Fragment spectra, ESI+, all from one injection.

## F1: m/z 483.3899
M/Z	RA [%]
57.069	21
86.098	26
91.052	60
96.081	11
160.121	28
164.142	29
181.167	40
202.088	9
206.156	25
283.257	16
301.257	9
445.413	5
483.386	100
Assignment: Small ions: 96.081 C6H10N+, 57.069 C4H9+. No confident formula. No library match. Retention time: 3.2 min.

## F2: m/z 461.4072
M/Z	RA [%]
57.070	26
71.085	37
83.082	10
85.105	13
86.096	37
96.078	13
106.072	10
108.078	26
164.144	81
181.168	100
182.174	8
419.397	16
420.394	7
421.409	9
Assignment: Neutral losses: C2H2O to 419.397. Small ions: 164.144 C11H18N+, 86.096 C5H12N+, 71.085 C5H11+, 57.070 C4H9+. Tentative formulas, best first: C29H53N2O2+ (60% of fragment height). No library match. Retention time: 3.2 min.

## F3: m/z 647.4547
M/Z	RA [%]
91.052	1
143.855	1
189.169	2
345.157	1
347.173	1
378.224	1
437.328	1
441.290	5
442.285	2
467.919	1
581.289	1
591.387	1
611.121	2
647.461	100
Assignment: Ion formula C42H64O3P+; adduct and structure open. This scan alone may not settle the call. Retention time: 3.3 min.

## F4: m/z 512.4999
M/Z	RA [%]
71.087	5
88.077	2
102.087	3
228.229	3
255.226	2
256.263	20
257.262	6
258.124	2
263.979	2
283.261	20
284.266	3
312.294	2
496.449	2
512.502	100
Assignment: Tentative composition C32H66NO3+. This scan alone may not settle the call. Estimated probability 0.80. Retention time: 3.3 min.
Peak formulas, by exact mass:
  71.087: C5H11+
  88.077: C4H10NO+
  228.229: C14H30NO+
  256.263: C16H34NO+
  283.261: C18H35O2+
  512.502: precursor

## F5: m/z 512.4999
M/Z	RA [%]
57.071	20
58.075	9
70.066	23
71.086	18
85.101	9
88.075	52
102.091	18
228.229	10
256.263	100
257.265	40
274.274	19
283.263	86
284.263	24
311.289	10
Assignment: Tentative composition C32H66NO3+. This scan alone may not settle the call. Estimated probability 0.80. Retention time: 3.3 min.
Peak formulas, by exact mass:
  57.071: C4H9+
  70.066: C4H8N+
  71.086: C5H11+
  85.101: C6H13+
  88.075: C4H10NO+
  102.091: C5H12NO+
  256.263: C16H34NO+
  274.274: C16H36NO2+
  283.263: C18H35O2+

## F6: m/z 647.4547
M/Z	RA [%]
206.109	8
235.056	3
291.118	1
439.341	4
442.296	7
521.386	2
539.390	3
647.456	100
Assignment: Likely formula C42H63O3P ([M+H]+, ion C42H64O3P+). Likely class: Benzene and substituted derivatives. This scan alone may not settle the call. Estimated probability 0.88. Retention time: 3.3 min.
Structure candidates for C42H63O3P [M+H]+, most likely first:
  Irgafos 168, CC(C)(C)c1ccc(OP(Oc2ccc(C(C)(C)C)cc2C(C)(C)C)Oc2ccc(C(C)(C)C)cc2C(C)(C)C)c(C(C)(C)C)c1 0.30
  tris(3,5-ditert-butylphenyl) phosphite, CC(C)(C)c1cc(OP(Oc2cc(C(C)(C)C)cc(C(C)(C)C)c2)Oc2cc(C(C)(C)C)cc(C(C)(C)C)c2)cc(C(C)(C)C)c1 0.06
  none of these 0.64
Peak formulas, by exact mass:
  291.118: C23H15+
  647.456: precursor

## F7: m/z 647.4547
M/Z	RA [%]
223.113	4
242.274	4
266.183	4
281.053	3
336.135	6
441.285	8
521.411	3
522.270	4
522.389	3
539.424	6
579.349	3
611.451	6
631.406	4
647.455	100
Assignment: Ion formula C42H64O3P+; adduct and structure open. This scan alone may not settle the call. Retention time: 3.3 min.

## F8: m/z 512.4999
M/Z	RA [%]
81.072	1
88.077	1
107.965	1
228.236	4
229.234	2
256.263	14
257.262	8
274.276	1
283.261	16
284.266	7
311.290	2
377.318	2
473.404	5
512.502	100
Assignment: Tentative composition C32H66NO3+. This scan alone may not settle the call. Retention time: 3.3 min.

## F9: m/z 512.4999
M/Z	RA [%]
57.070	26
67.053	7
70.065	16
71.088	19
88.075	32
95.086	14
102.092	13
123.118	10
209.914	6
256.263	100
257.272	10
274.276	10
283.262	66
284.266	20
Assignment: Tentative composition C32H66NO3+. This scan alone may not settle the call. Estimated probability 0.71. Retention time: 3.3 min.
Peak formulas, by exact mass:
  57.070: C4H9+
  67.053: C5H7+
  70.065: C4H8N+
  88.075: C4H10NO+
  95.086: C7H11+
  102.092: C5H12NO+
  256.263: C16H34NO+
  283.262: C18H35O2+

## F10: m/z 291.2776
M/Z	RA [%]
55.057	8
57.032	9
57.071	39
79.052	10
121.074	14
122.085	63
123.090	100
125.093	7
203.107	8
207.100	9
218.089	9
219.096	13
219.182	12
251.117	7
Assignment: Small ions: 57.071 C4H9+, 57.032 C3H5O+. Tentative formulas, best first: C19H35N2+ (40% of fragment height). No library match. Retention time: 3.3 min.

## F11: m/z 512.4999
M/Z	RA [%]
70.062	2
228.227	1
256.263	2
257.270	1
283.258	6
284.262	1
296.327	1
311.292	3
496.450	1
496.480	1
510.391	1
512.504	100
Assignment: Tentative composition C32H66NO3+. This scan alone may not settle the call. Retention time: 3.3 min.

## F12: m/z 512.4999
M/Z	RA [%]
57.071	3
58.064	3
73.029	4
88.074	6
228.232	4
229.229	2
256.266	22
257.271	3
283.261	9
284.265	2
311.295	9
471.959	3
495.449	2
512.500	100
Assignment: Tentative composition C32H66NO3+. This scan alone may not settle the call. Retention time: 3.3 min.

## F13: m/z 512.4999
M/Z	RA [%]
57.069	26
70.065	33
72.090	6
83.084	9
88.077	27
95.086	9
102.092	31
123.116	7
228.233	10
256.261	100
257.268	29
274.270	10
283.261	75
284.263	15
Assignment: Tentative composition C32H66NO3+. This scan alone may not settle the call. Estimated probability 0.72. Retention time: 3.4 min.
Peak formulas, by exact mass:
  57.069: C4H9+
  70.065: C4H8N+
  83.084: C6H11+
  88.077: C4H10NO+
  95.086: C7H11+
  102.092: C5H12NO+
  123.116: C9H15+
  228.233: C14H30NO+
  256.261: C16H34NO+
  274.270: C16H36NO2+
  283.261: C18H35O2+

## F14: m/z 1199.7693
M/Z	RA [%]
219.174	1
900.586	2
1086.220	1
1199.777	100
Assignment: [M+Na]+ of C73H108O12; best candidate, uncertain: Antioxidant 1010, CC(C)(C)c1cc(CCC(=O)OCC(COC(=O)CCc2cc(C(C)(C)C)c(O)c(C(C)(C)C)c2)(COC(=O)CCc2cc(C(C)(C)C)c(O)c(C(C)(C)C)c2)COC(=O)CCc2cc(C(C)(C)C)c(O)c(C(C)(C)C)c2)cc(C(C)(C)C)c1O. This scan alone may not settle the call. Estimated probability 0.59. Retention time: 3.4 min.
Structure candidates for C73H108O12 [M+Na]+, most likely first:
  Antioxidant 1010, CC(C)(C)c1cc(CCC(=O)OCC(COC(=O)CCc2cc(C(C)(C)C)c(O)c(C(C)(C)C)c2)(COC(=O)CCc2cc(C(C)(C)C)c(O)c(C(C)(C)C)c2)COC(=O)CCc2cc(C(C)(C)C)c(O)c(C(C)(C)C)c2)cc(C(C)(C)C)c1O 0.59
  none of these 0.41
Peak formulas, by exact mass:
  219.174: C15H23O+
  1199.777: precursor

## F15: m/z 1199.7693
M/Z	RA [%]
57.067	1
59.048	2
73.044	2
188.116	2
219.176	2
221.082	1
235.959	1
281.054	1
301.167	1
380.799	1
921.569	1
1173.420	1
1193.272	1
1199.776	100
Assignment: Ion formula C73H108NaO12+; adduct and structure open. This scan alone may not settle the call. Retention time: 3.4 min.

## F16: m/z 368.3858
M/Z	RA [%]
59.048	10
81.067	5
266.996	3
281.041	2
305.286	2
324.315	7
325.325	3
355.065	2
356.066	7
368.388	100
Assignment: Ion formula C24H50NO+; adduct and structure open. This scan alone may not settle the call. Retention time: 3.4 min.

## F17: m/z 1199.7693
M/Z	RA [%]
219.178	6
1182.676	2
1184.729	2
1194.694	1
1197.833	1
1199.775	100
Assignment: Tentative composition C73H108NaO12+. Retention time: 3.4 min.

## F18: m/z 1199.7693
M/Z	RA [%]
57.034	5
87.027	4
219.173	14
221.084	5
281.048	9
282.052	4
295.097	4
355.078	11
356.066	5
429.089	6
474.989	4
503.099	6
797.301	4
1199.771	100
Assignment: [M+Na]+ of C73H108O12, probably Antioxidant 1010, CC(C)(C)c1cc(CCC(=O)OCC(COC(=O)CCc2cc(C(C)(C)C)c(O)c(C(C)(C)C)c2)(COC(=O)CCc2cc(C(C)(C)C)c(O)c(C(C)(C)C)c2)COC(=O)CCc2cc(C(C)(C)C)c(O)c(C(C)(C)C)c2)cc(C(C)(C)C)c1O. Likely class: Carboxylic acids and derivatives. This scan alone may not settle the call. Estimated probability 0.86. Retention time: 3.4 min.
Structure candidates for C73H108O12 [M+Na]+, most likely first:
  Antioxidant 1010, CC(C)(C)c1cc(CCC(=O)OCC(COC(=O)CCc2cc(C(C)(C)C)c(O)c(C(C)(C)C)c2)(COC(=O)CCc2cc(C(C)(C)C)c(O)c(C(C)(C)C)c2)COC(=O)CCc2cc(C(C)(C)C)c(O)c(C(C)(C)C)c2)cc(C(C)(C)C)c1O 0.86
  none of these 0.14
Peak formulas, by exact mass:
  57.034: C3H5O+
  1199.771: precursor

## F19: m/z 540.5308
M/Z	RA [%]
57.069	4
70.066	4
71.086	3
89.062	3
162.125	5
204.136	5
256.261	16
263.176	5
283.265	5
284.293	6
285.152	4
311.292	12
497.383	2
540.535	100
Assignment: Tentative composition C34H70NO3+. Estimated probability 0.58. Retention time: 3.4 min.
Peak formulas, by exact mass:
  57.069: C4H9+
  70.066: C4H8N+
  71.086: C5H11+
  256.261: C16H34NO+
  283.265: C18H35O2+
  284.293: C18H38NO+
  311.292: C20H39O2+
  540.535: precursor

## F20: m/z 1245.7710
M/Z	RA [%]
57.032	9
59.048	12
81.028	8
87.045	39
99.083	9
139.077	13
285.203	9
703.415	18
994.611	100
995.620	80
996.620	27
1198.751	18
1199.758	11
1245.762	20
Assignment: Neutral losses: CH2O2 to 1199.758. Small ions: 87.045 C4H7O2+, 59.048 C3H7O+, 57.032 C3H5O+. No confident formula. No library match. Retention time: 3.5 min.

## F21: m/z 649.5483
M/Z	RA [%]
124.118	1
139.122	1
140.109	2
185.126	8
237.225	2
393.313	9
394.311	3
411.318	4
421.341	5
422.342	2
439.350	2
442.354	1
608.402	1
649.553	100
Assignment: Tentative composition C39H73N2O5+. Estimated probability 0.61. Retention time: 3.5 min.
Peak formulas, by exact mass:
  139.122: C8H15N2+
  393.313: C23H41N2O3+
  411.318: C23H43N2O4+
  421.341: C25H45N2O3+
  439.350: C25H47N2O4+
  442.354: C25H48NO5+
  649.553: precursor

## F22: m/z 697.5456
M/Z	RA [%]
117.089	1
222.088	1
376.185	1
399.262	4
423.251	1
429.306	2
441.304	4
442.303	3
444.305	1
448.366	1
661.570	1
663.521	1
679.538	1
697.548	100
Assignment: Neutral losses: H2O to 679.538, HCl to 661.570. No confident formula. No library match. Retention time: 3.5 min.

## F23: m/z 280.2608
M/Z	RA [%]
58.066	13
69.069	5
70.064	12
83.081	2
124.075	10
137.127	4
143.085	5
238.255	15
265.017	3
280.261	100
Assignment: Small ions: 70.064 C4H8N+, 69.069 C5H9+, 58.066 C3H8N+. No confident formula. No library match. Retention time: 3.5 min.

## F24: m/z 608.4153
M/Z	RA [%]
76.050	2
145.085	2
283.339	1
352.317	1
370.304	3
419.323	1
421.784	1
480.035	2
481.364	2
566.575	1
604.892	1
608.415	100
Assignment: Tentative composition C36H60NNaO3P+. Another ion of the same compound would help confirm this. Retention time: 3.6 min.

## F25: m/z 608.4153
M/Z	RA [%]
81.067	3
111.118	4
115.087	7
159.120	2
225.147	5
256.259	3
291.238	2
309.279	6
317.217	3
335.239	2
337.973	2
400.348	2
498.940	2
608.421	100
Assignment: Tentative composition C36H60NNaO3P+. Another ion of the same compound would help confirm this. Retention time: 3.6 min.

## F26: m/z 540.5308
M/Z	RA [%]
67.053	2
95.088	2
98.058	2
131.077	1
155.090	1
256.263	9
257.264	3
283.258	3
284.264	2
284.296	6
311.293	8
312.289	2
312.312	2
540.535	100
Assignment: Ion formula C34H70NO3+; adduct and structure open. This scan alone may not settle the call. Estimated probability 0.93. Retention time: 3.6 min.
Peak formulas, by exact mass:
  67.053: C5H7+
  98.058: C5H8NO+
  256.263: C16H34NO+
  284.296: C18H38NO+
  311.293: C20H39O2+
  312.289: C19H38NO2+
  540.535: precursor

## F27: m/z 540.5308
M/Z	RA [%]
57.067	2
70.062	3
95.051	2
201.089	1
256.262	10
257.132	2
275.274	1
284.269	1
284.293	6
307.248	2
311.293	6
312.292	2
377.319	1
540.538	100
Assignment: Ion formula C34H70NO3+; adduct and structure open. This scan alone may not settle the call. Estimated probability 0.93. Retention time: 3.6 min.
Peak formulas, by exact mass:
  256.262: C16H34NO+
  275.274: C20H35+
  284.293: C18H38NO+
  311.293: C20H39O2+
  540.538: precursor

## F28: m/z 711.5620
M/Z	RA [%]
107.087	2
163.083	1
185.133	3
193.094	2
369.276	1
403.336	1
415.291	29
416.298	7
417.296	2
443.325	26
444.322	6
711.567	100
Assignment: Tentative formulas, best first: C39H75N4O7+ (84% of fragment height). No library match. Retention time: 3.6 min.

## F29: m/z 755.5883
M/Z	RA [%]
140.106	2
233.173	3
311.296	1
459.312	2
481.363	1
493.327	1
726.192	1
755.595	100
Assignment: [M+H]+ of C46H78N2O6; best candidate, uncertain: C=C(C)C1CCC2(C(=O)NCCCCCCCC(=O)NC(CC(C)C)C(O)CC(=O)O)CCC3(C)C(CCC4C5(C)CCC(O)C(C)(C)C5CCC43C)C12. Estimated probability 0.66. Retention time: 3.7 min.
Structure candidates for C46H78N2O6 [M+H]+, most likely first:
  C=C(C)C1CCC2(C(=O)NCCCCCCCC(=O)NC(CC(C)C)C(O)CC(=O)O)CCC3(C)C(CCC4C5(C)CCC(O)C(C)(C)C5CCC43C)C12 0.66
  none of these 0.34
Peak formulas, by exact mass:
  140.106: C8H14NO+
  233.173: C12H25O4+
  311.296: C20H39O2+
  459.312: C28H43O5+
  493.327: C27H45N2O6+
  755.595: precursor

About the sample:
Source: Antarctic bacteria
MS platform: Agilent QTOF
Sample metadata: medium: YES; treatment: untreated control
Title: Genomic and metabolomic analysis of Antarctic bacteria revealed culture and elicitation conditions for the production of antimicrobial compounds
Keywords: Metabolome, Antarctic, Bacteria
